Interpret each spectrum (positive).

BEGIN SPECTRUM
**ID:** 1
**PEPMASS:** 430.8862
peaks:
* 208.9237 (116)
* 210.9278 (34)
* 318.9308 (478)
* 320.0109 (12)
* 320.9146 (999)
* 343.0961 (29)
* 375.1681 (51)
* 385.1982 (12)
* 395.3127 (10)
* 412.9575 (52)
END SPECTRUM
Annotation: Likely inorganic or metal-containing ion. A better scan would help confirm this. Elutes at 16.6 min.

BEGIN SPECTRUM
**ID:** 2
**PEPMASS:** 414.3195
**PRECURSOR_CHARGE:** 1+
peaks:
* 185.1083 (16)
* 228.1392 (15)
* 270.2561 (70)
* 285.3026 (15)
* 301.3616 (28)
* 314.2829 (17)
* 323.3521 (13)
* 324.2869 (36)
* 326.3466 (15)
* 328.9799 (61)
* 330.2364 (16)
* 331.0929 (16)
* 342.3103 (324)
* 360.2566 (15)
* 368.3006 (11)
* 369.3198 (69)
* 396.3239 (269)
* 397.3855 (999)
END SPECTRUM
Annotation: Composition C23H44NO5+; not identified further. A better scan would help confirm this. Much of the strong signal is not assigned to this ion. Elutes at 16.9 min.

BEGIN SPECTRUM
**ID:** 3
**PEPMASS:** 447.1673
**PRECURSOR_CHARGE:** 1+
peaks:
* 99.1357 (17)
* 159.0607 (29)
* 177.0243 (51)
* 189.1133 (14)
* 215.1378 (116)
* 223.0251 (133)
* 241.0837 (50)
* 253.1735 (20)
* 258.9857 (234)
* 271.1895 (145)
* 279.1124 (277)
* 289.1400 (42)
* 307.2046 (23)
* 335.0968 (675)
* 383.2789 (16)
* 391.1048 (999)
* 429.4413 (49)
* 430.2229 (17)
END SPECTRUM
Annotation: Mass differences fit C4H8 to 391.1048. Candidate ion formulas, none certain: C21H27N4O5S+ (77% of fragment height). Elutes at 16.2 min.

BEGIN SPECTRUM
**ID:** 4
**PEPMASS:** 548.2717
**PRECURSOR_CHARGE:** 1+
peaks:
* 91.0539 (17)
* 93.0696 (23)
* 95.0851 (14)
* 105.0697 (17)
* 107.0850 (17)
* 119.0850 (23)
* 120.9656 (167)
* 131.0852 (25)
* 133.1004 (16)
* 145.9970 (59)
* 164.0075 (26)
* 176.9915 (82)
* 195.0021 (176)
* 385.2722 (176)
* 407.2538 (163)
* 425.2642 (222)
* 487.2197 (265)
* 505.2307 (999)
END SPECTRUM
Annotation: Likely the lipid LPE 22:6 (C27H44NO7P, [M+Na]+). Elutes at 15.7 min.
Peak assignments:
145.9970 C2H6NNaO3P+
176.9915 C3H7NaO5P+
195.0021 C3H9NaO6P+
385.2722 C25H37O3+
407.2538 C25H36NaO3+
487.2197 C25H37NaO6P+
505.2307 C25H39NaO7P+

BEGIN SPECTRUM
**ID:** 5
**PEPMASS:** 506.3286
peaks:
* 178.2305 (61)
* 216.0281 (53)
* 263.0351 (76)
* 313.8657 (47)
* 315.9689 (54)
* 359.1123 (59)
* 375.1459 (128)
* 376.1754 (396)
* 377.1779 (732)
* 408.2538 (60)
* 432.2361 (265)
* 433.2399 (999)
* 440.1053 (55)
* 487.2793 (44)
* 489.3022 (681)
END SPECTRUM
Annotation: Mass differences fit NH3 to 489.3022. Candidate ion formulas, none certain: C29H48NO4S+ (54% of fragment height). Elutes at 15.4 min.

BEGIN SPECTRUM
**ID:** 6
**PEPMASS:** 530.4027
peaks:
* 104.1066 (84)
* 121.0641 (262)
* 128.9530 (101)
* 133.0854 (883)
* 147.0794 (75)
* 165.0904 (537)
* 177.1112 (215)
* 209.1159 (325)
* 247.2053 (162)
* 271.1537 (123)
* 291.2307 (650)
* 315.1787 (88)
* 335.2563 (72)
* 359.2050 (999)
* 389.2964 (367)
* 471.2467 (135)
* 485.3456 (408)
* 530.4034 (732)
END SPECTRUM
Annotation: Ion C29H56NO7+, likely [M+NH4]+ of C29H52O7; structure open. Elutes at 16.5 min.
Peak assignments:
121.0641 C8H9O+
147.0794 C10H11O+
165.0904 C10H13O2+
209.1159 C12H17O3+
247.2053 C17H27O+
271.1537 C14H23O5+
291.2307 C19H31O2+
315.1787 C16H27O6+
359.2050 C18H31O7+
485.3456 C27H49O7+
530.4034 precursor
Possible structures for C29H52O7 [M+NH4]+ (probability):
CCCCCCCCCc1ccc(OCCOCCOCCOCCOCCOCCOCC)cc1 (0.10)
CCCCCCCCC(C)(C)c1ccc(OCCOCCOCCOCCOCCOCCO)cc1 (in silico) (0.03)
not listed (0.87)

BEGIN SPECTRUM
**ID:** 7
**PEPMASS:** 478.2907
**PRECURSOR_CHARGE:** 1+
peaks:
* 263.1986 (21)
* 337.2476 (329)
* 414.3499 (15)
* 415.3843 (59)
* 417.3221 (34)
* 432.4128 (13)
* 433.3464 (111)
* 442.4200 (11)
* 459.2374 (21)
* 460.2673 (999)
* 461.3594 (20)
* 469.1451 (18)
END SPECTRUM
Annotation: Composition C23H45NO7P+; not identified further. A better scan would help confirm this. Much of the strong signal is not assigned to this ion. Elutes at 16.6 min.

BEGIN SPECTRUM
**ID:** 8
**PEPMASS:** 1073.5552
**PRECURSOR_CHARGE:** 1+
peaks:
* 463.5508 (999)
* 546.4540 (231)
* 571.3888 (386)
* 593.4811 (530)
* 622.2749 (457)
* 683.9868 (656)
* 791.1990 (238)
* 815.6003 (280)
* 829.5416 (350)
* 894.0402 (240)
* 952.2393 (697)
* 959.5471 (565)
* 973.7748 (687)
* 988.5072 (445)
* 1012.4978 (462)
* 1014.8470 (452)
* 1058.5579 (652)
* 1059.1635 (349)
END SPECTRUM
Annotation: Best ion formula, uncertain: C54H88N2NaO14P2+. This ion alone may not settle the call. Elutes at 15.8 min.

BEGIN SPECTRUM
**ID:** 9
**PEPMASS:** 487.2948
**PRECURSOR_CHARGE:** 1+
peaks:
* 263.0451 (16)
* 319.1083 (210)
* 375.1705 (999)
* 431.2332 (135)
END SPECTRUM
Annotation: [M+H]+ of C29H43O4P; best candidate, uncertain: CC(C)(C)c1cc2c(c(C(C)(C)C)c1)OP(=O)(O)Oc1c(cc(C(C)(C)C)cc1C(C)(C)C)C2. Likely class: Organic phosphoric acids and derivatives. Elutes at 15.4 min.
Peak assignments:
319.1083 C17H20O4P+
375.1705 C21H28O4P+
431.2332 C25H36O4P+
Possible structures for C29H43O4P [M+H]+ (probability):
CC(C)(C)c1cc2c(c(C(C)(C)C)c1)OP(=O)(O)Oc1c(cc(C(C)(C)C)cc1C(C)(C)C)C2 (0.54)
CC(C)(C)c1ccc2c(C(C)(C)C)c1Cc1c(C(C)(C)C)ccc(c1C(C)(C)C)OP(=O)(O)O2 (0.04)
COP1(=O)Oc2c(cc(C(C)(C)C)cc2C(C)(C)C)-c2cc(C(C)(C)C)cc(C(C)(C)C)c2O1 (0.04)
CC(C)(C)c1cc2c(c(C(C)(C)C)c1)Cc1c(cc(C(C)(C)C)cc1C(C)(C)C)OP(=O)(O)O2 (0.04)
not listed (0.34)

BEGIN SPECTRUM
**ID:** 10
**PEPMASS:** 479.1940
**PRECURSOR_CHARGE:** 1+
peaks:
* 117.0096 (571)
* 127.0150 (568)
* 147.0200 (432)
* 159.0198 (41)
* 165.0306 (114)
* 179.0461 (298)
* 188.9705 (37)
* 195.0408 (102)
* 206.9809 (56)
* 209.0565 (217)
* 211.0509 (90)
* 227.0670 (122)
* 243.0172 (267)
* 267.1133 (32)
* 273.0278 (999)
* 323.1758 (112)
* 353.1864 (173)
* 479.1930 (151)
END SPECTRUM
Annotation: Ion C21H37O8P2+, likely [M+H]+ of C21H36O8P2; structure open. Elutes at 15.8 min.
Peak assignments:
127.0150 C2H8O4P+
147.0200 C5H8O3P+
159.0198 C6H8O3P+
165.0306 C5H10O4P+
179.0461 C6H12O4P+
195.0408 C6H12O5P+
206.9809 C2H9O7P2+
209.0565 C7H14O5P+
211.0509 C10H12O3P+
243.0172 C6H13O6P2+
273.0278 C7H15O7P2+
323.1758 C18H28O3P+
353.1864 C19H30O4P+
479.1930 precursor
Possible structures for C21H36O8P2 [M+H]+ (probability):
COP(=O)(OC)OCC1(CO)COP(Oc2ccc(C(C)(C)C)cc2C(C)(C)C)OC1 (in silico) (0.13)
not listed (0.87)

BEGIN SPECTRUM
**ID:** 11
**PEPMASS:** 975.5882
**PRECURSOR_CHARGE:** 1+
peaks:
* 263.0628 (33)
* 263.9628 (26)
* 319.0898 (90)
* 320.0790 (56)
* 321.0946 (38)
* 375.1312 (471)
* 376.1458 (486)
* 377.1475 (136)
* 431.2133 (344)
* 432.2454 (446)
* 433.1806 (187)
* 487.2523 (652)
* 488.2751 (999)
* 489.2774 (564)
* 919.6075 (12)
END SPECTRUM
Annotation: Best ion formula, uncertain: C58H87O8P2+. The selected precursor is its M+2 isotope peak. Elutes at 15.5 min.

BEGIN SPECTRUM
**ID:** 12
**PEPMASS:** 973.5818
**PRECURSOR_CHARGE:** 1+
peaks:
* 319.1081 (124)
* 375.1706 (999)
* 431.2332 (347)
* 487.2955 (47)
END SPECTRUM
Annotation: Best ion formula, uncertain: C58H87O8P2+. Elutes at 15.4 min.
Peak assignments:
319.1081 C17H20O4P+
375.1706 C21H28O4P+
431.2332 C25H36O4P+
Possible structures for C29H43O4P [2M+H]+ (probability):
CC(C)(C)c1cc2c(c(C(C)(C)C)c1)OP(=O)(O)Oc1c(cc(C(C)(C)C)cc1C(C)(C)C)C2 (0.30)
not listed (0.70)

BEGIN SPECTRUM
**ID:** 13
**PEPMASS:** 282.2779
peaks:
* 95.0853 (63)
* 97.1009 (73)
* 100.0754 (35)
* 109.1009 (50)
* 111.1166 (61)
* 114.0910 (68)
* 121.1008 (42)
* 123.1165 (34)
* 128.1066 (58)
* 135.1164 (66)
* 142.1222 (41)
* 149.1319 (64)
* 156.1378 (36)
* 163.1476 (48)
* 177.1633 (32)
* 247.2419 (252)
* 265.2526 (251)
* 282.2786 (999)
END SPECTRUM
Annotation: Tentatively the lipid FA 18:1 amide (C18H35NO, [M+H]+). Elutes at 16.0 min.
Peak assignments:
95.0853 C7H11+
97.1009 C7H13+
100.0754 C5H10NO+
109.1009 C8H13+
111.1166 C8H15+
114.0910 C6H12NO+
121.1008 C9H13+
123.1165 C9H15+
128.1066 C7H14NO+
135.1164 C10H15+
142.1222 C8H16NO+
149.1319 C11H17+
156.1378 C9H18NO+
247.2419 C18H31+
265.2526 C18H33O+
282.2786 precursor

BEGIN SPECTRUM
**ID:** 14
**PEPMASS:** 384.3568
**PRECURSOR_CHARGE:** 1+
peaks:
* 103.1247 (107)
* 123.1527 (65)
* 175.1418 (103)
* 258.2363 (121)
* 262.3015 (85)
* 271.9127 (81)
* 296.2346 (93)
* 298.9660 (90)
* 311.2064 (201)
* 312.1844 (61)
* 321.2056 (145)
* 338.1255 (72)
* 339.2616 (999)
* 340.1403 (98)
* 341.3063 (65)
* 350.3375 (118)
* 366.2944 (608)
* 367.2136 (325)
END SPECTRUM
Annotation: Best ion formula, uncertain: C22H46N3O2+. A better scan would help confirm this. Much of the strong signal is not assigned to this ion. Elutes at 16.6 min.

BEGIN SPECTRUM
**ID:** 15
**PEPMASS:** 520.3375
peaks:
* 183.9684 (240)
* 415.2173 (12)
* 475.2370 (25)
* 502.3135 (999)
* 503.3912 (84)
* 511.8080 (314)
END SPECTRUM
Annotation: Composition C26H51NO7P+; not identified further. A better scan would help confirm this. Much of the strong signal is not assigned to this ion. Elutes at 15.9 min.

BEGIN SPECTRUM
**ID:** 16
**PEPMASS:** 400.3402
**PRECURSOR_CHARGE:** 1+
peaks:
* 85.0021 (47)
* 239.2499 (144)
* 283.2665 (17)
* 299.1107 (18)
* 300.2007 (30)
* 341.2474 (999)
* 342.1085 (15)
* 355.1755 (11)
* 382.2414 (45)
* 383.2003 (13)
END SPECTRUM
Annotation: Best ion formula, uncertain: C23H46NO4+. A better scan would help confirm this. Much of the strong signal is not assigned to this ion. Elutes at 16.9 min.

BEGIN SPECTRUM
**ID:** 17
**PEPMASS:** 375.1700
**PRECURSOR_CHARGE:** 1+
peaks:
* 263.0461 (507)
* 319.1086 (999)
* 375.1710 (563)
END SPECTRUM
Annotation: Best ion formula, uncertain: C21H28O4P+. Possibly formed in the source. Elutes at 15.4 min.
Peak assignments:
263.0461 C13H12O4P+
319.1086 C17H20O4P+
375.1710 precursor

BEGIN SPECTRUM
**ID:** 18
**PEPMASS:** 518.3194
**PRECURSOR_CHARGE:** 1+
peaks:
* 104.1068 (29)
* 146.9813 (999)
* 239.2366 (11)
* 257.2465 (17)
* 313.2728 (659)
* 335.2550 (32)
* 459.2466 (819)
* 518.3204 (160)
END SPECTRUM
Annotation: Tentatively the lipid LPC 16:0 (C24H50NO7P, [M+Na]+). Elutes at 16.8 min.
Peak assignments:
146.9813 C2H5NaO4P+
313.2728 C19H37O3+
459.2466 C21H41NaO7P+
518.3204 precursor

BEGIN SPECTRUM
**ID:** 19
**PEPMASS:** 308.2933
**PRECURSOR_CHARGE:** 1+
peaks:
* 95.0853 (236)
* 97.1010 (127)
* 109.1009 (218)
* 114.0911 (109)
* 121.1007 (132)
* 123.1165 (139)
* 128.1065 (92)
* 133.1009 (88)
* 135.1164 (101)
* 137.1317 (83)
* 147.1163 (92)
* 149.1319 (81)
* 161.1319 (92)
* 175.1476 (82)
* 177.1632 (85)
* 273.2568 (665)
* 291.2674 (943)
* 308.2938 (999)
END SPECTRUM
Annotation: Likely the lipid FA 20:2 amide (C20H37NO, [M+H]+). Elutes at 16.2 min.
Peak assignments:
95.0853 C7H11+
97.1010 C7H13+
109.1009 C8H13+
114.0911 C6H12NO+
121.1007 C9H13+
123.1165 C9H15+
128.1065 C7H14NO+
133.1009 C10H13+
135.1164 C10H15+
137.1317 C10H17+
147.1163 C11H15+
149.1319 C11H17+
161.1319 C12H17+
177.1632 C13H21+
273.2568 C20H33+
291.2674 C20H35O+
308.2938 precursor

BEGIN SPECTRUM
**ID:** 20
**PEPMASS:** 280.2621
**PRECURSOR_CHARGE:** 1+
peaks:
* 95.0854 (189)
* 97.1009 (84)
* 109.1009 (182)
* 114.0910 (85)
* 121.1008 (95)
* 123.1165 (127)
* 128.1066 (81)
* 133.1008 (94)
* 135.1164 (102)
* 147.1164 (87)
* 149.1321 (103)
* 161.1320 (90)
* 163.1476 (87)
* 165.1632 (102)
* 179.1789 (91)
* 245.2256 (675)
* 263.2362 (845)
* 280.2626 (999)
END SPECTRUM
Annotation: Tentatively the lipid FA 18:2 amide (C18H33NO, [M+H]+). Elutes at 16.0 min.
Peak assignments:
95.0854 C7H11+
97.1009 C7H13+
109.1009 C8H13+
114.0910 C6H12NO+
121.1008 C9H13+
123.1165 C9H15+
128.1066 C7H14NO+
133.1008 C10H13+
135.1164 C10H15+
147.1164 C11H15+
149.1321 C11H17+
163.1476 C12H19+
165.1632 C12H21+
179.1789 C13H23+
245.2256 C18H29+
263.2362 C18H31O+
280.2626 precursor

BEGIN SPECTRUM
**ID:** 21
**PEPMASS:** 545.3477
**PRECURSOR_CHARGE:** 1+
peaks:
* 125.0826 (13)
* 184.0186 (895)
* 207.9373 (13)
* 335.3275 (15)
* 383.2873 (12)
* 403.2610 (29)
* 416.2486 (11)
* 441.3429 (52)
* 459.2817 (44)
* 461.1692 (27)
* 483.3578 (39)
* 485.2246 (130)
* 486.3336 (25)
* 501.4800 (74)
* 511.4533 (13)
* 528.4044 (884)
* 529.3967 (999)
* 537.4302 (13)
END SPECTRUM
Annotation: Best ion formula, uncertain: C31H50N2O4P+. This ion alone may not settle the call. Much of the strong signal is not assigned to this ion. Elutes at 16.6 min.

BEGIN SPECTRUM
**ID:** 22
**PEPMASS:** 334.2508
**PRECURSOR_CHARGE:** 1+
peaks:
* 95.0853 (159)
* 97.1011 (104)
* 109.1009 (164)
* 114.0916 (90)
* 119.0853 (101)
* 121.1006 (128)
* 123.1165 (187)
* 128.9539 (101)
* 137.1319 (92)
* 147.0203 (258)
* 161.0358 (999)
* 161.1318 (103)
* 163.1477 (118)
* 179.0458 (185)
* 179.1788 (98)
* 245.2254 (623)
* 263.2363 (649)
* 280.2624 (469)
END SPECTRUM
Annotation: Fragments with one fitting formula: 163.1477 C12H19+, 161.1318 C12H17+, 137.1319 C10H17+, 123.1165 C9H15+, 121.1006 C9H13+, 119.0853 C9H11+, 114.0916 C6H12NO+, 109.1009 C8H13+, 97.1011 C7H13+, 95.0853 C7H11+. Elutes at 15.2 min.

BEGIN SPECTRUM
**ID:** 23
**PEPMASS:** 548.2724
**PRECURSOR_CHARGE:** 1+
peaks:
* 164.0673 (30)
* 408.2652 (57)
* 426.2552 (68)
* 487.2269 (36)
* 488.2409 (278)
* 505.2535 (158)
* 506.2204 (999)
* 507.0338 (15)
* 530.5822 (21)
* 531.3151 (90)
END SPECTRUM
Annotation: Composition C27H44NNaO7P+; not identified further. A better scan would help confirm this. Much of the strong signal is not assigned to this ion. Elutes at 15.2 min.

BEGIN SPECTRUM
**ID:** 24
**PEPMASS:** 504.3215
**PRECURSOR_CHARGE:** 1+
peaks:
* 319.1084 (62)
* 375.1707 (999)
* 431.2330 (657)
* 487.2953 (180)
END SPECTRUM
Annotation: Best ion formula, uncertain: C29H47NO4P+. Elutes at 15.3 min.
Peak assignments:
319.1084 C17H20O4P+
375.1707 C21H28O4P+
431.2330 C25H36O4P+
487.2953 C29H44O4P+
Possible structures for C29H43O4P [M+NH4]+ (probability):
CC(C)(C)c1cc2c(c(C(C)(C)C)c1)OP(=O)(O)Oc1c(cc(C(C)(C)C)cc1C(C)(C)C)C2 (0.47)
not listed (0.53)

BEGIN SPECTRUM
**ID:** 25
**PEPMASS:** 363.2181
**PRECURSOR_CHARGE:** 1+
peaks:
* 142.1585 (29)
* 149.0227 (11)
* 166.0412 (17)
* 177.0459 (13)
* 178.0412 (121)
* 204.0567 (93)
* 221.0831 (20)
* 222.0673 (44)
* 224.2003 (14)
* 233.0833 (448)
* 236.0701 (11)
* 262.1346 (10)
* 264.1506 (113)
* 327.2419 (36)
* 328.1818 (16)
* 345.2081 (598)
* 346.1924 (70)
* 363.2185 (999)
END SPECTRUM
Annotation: Ion C21H32ClN2O+, likely [M+H]+ of C21H31ClN2O; structure open. Elutes at 16.9 min.
Peak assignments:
142.1585 C9H20N+
178.0412 C10H9ClN+
204.0567 C12H11ClN+
222.0673 C12H13ClNO+
233.0833 C13H14ClN2+
264.1506 C16H23ClN+
327.2419 C21H31N2O+
345.2081 C21H30ClN2+
346.1924 C21H29ClNO+
363.2185 precursor

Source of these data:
Source: Mus musculus
Instrument: LTQ Orbitrap Velos
This injection: time: 1 days; strain: C57BL/6J; material: brain cortex; treatment: West Nile virus E218A mutant; method: LC-MS/MS lipidomics, positive mode, C18 150 mm; extract: MPLEx chloroform/methanol, lipid phase
Data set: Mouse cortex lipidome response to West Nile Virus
Tags: omics, lipidomics, WNV
